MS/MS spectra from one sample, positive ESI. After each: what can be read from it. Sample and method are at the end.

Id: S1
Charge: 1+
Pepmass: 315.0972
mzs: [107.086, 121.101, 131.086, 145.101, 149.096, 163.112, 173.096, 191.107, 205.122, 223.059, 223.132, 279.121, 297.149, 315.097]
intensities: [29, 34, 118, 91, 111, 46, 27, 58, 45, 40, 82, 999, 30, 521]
label: [null, null, null, null, null, "C11H15O+", null, "C12H15O2+", "C13H17O2+", null, "C13H19O3+", "C13H20NaO5+", null, "C13H21ClNaO5+ precursor"]
Interpretation: Ion formula probably C13H21ClNaO5+. It comes off at 7.6 min.

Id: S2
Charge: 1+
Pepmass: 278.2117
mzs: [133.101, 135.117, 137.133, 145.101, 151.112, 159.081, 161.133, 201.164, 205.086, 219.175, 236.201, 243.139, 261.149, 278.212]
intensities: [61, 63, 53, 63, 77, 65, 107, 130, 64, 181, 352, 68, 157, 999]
label: [null, "C10H15+", "C10H17+", null, "C10H15O+", null, "C12H17+", "C15H21+", null, "C15H23O+", "C15H26NO+", null, null, "C17H28NO2+ precursor"]
Interpretation: Ion C17H28NO2+, likely [M+H]+ of C17H27NO2; structure open. It comes off at 7.9 min.

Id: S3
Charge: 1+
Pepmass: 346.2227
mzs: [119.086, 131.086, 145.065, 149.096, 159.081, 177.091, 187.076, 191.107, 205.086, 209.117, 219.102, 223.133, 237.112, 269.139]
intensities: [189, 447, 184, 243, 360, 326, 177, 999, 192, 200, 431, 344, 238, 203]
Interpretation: Reads as calcium adduct ion (CaC12H35N4O3Na+). It comes off at 7.9 min.

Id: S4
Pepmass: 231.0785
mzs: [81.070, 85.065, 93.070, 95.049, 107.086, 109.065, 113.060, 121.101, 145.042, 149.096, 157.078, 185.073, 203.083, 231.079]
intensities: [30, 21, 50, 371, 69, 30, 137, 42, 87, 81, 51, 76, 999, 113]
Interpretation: Formula candidates: C11H16ClO3+ (100% of fragment height); C10H16O4P+ (100% of fragment height); C12H16KO2+ (91% of fragment height). Neutral losses: CO to 203.083. By mass alone: 113.060 C6H9O2+, 107.086 C8H11+, 95.049 C6H7O+, 93.070 C7H9+. It comes off at 7.9 min.

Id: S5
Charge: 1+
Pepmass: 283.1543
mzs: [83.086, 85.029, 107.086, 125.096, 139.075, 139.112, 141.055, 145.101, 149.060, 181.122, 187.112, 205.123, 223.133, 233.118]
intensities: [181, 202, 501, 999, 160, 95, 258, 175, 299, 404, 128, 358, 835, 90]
label: ["C6H11+", "C4H5O2+", "C8H11+", "C8H13O+", "C8H11O2+", "C9H15O+", "C7H9O3+", null, "C9H9O2+", "C11H17O2+", "C13H15O+", "C13H17O2+", "C13H19O3+", "C14H17O3+"]
Interpretation: Ion C15H23O5+, likely [M+H]+ of C15H22O5; structure open. It comes off at 7.9 min.

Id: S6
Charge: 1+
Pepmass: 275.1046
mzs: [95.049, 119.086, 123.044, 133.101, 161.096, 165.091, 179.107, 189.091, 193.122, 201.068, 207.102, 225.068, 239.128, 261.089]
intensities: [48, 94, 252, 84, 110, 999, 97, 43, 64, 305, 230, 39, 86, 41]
label: ["C6H7O+", "C9H11+", "C7H7O2+", null, "C11H13O+", "C10H13O2+", "C11H15O2+", "C12H13O2+", "C12H17O2+", "C10H14ClO2+", "C12H15O3+", null, "C13H19O4+", "C12H18ClO4+"]
Interpretation: Ion C13H20ClO4+, likely [M+H]+ of C13H19ClO4; structure open. It comes off at 7.6 min.

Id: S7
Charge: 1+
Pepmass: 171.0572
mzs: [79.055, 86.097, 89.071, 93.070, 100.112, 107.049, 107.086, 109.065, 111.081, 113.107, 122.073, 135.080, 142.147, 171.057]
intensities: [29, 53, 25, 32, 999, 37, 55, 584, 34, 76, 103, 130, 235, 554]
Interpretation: Neutral losses: HCl to 135.080. By mass alone: 135.080 C9H11O+, 109.065 C7H9O+, 107.086 C8H11+. It comes off at 7.9 min.

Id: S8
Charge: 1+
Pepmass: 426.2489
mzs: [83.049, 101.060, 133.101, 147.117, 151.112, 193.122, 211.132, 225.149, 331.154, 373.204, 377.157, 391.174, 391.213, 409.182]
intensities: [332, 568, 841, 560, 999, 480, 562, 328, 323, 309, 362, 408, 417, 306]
label: ["C5H7O+", "C5H9O2+", null, "C11H15+", "C10H15O+", "C12H17O2+", "C12H19O3+", "C13H21O3+", "C19H23O5+", null, null, null, "C22H31O6+", null]
Interpretation: Ion formula probably C22H36NO7+. It comes off at 8.0 min.

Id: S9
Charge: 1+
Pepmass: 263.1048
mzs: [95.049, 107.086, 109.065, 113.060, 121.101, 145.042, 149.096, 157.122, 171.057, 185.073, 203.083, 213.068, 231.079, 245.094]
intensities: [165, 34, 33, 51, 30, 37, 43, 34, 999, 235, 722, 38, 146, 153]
label: ["C6H7O+", null, null, "C6H9O2+", null, null, null, null, "C10H12K+", "C11H14K+", "C11H16KO+", null, "C12H16KO2+", "C13H18KO2+"]
Interpretation: Ion C13H20KO3+, likely [M+K]+ of C13H20O3; structure open. This ion alone may not settle the call. It comes off at 7.9 min.

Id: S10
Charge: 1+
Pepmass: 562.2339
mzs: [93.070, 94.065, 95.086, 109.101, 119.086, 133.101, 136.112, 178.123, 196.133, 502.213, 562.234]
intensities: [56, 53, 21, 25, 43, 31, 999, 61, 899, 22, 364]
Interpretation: Formula candidates: C21H40NO16+ (100% of fragment height); C34H32N3O5+ (100% of fragment height). Assuming C21H40NO16+: fragment formulas: 196.133 C11H18NO2+, 178.123 C11H16NO+, 136.112 C9H14N+, 119.086 C9H11+, 94.065 C6H8N+, 93.070 C7H9+. It comes off at 7.8 min.

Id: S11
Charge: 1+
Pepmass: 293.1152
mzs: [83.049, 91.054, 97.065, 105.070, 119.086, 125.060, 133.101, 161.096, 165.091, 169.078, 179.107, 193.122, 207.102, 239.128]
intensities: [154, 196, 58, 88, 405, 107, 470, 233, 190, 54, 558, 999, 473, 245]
label: ["C5H7O+", "C7H7+", "C6H9O+", "C8H9+", "C9H11+", "C7H9O2+", null, "C11H13O+", "C10H13O2+", "C10H14Cl+", "C11H15O2+", "C12H17O2+", "C12H15O3+", "C13H19O4+"]
Interpretation: Ion formula probably C13H22ClO5+. It comes off at 7.6 min.

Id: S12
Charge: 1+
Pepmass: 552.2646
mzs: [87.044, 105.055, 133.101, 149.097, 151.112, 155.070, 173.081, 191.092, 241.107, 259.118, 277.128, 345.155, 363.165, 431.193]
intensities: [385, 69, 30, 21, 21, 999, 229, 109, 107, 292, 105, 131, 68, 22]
label: ["C4H7O2+", "C4H9O3+", null, null, null, "C8H11O3+", "C8H13O4+", "C8H15O5+", "C12H17O5+", "C12H19O6+", "C12H21O7+", "C16H25O8+", "C16H27O9+", null]
Interpretation: Likely CC(O)CC(=O)OC(C)CC(=O)OC(C)CC(=O)OC(C)CC(=O)OC(C)CC(=O)OC(C)CC(=O)O (C24H38O13, [M+NH4]+). Class: Carboxylic acids and derivatives. It comes off at 8.0 min.
Structure candidates for C24H38O13 [M+NH4]+, most likely first: CC(O)CC(=O)OC(C)CC(=O)OC(C)CC(=O)OC(C)CC(=O)OC(C)CC(=O)OC(C)CC(=O)O: 0.76 | something else: 0.24

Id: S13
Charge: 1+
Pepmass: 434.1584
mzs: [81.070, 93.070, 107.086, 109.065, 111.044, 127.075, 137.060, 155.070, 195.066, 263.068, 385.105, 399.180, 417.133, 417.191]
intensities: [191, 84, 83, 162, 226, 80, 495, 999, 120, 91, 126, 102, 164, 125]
label: ["C6H9+", "C7H9+", "C8H11+", "C7H9O+", "C6H7O2+", "C7H11O2+", "C8H9O2+", "C8H11O3+", "C10H11O4+", "C11H16ClO5+", "C18H22ClO7+", null, "C19H26ClO8+", null]
Interpretation: Ion C19H29ClNO8+, likely [M+NH4]+ of C19H25ClO8; structure open. It comes off at 7.7 min.

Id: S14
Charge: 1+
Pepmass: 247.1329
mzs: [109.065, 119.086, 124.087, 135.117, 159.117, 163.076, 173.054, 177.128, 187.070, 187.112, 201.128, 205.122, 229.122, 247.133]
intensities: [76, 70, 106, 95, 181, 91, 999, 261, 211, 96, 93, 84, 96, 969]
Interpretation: The ion is C15H19O3+. It comes off at 7.9 min.

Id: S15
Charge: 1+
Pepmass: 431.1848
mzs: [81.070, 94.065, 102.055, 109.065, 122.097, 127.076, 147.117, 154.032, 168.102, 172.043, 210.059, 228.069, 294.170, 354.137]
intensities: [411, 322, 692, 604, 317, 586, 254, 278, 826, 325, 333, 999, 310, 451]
label: ["C6H9+", "C6H8N+", "C4H8NO2+", "C7H9O+", "C8H12N+", "C7H11O2+", "C11H15+", "C7H8NOS+", "C9H14NO2+", "C7H10NO2S+", "C10H12NO2S+", "C10H14NO3S+", "C16H24NO4+", "C17H24NO5S+"]
Interpretation: Ion formula probably C19H31N2O7S+. It comes off at 8.0 min.

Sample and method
Source given for the study: Ocean Environmental Samples
Acquired on: Q Exactive
Study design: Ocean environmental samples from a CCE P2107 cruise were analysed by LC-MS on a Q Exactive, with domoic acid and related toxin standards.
Method: Q Exactive
Setting: ocean, CCE P2107 cruise
Project: 220420 CCEP2107JA EnvMetabOrbi
